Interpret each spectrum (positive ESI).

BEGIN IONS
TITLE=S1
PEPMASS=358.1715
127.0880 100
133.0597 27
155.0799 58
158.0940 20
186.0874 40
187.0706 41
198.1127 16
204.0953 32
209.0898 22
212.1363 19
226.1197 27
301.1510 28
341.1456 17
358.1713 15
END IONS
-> Losses from the precursor: NH3 to 341.1456. tR 2.2 min.

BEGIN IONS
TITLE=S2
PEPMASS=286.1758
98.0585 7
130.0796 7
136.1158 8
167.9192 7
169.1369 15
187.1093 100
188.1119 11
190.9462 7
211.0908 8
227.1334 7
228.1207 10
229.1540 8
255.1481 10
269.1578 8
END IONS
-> Candidate ion formulas, none certain: C13H24N3O4+ (score 0.11, explains 54%). tR 5.9 min.

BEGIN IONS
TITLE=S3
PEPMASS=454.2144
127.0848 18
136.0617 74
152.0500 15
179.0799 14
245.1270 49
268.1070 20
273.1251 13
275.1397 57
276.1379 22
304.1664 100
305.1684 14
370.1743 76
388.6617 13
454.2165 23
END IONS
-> Candidate ion formulas, none certain: C25H32N3O3S+ (score 0.09, explains 96%). tR 6.4 min.

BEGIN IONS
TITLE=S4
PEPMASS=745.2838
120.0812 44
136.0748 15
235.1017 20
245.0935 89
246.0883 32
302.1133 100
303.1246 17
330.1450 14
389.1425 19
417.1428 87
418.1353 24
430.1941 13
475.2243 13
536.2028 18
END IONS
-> Ion formula probably C37H41N6O11+. Estimated probability 0.63. tR 10.2 min.
Peaks:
120.0812: C8H10N+
136.0748: C8H10NO+
235.1017: C7H15N4O5+
246.0883: C12H12N3O3+
302.1133: C15H16N3O4+

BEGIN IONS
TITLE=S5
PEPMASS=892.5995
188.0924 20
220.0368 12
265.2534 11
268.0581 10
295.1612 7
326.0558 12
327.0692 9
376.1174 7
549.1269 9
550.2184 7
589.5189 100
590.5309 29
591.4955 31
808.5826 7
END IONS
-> Ion formula probably C46H87NO13P+. A better scan would help confirm this. Estimated probability 0.68. tR 11.0 min.
Peaks:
188.0924: C8H14NO4+
265.2534: C18H33O+
326.0558: C17H13NO4P+
589.5189: C38H69O4+

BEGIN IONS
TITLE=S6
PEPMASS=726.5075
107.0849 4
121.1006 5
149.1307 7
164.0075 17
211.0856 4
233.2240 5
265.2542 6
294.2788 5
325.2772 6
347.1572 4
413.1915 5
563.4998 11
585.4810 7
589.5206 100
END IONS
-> Ion formula probably C40H73NO8P+. Likely class: Glycerophospholipids. Estimated probability 0.79. tR 11.5 min.
Peaks:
121.1006: C9H13+
149.1307: C11H17+
233.2240: C17H29+
265.2542: C18H33O+
294.2788: C19H36NO+
589.5206: C38H69O4+

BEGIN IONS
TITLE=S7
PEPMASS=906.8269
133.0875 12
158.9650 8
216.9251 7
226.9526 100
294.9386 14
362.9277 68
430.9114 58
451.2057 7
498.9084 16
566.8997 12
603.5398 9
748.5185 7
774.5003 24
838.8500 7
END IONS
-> Reads as salt cluster ion (C13H13O26Na14+). A better scan would help confirm this. Estimated probability 0.87. tR 14.3 min.

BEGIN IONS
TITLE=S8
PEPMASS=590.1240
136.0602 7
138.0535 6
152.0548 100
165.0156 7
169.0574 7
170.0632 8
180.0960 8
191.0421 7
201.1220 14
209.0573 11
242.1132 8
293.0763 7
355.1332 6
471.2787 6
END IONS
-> Ion formula probably C19H25N7O13P+. Estimated probability 0.58. tR 18.4 min.
Possible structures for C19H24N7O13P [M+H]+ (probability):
Nc1nc2c(ncn2C2OC(CO)C(OP(=O)(O)OCC3OC(n4ccc(=O)[nH]c4=O)C(O)C3O)C2O)c(=O)[nH]1 14%
N=c1nc(O)c2ncn(C3OC(COP(=O)(O)OC4C(O)C(CO)OC4n4ccc(O)nc4=O)C(O)C3O)c2[nH]1 10%
Nc1nc2c(ncn2C2OC(COP(=O)(O)OC3C(CO)OC(n4ccc(=O)[nH]c4=O)C3O)C(O)C2O)c(=O)[nH]1 7%
none of these 69%

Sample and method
Study organism: Colostethus panamansis
Mass spectrometer: maXis
This injection: medium: R2A broth; setting: dorsal skin; extract: ethyl acetate
Title: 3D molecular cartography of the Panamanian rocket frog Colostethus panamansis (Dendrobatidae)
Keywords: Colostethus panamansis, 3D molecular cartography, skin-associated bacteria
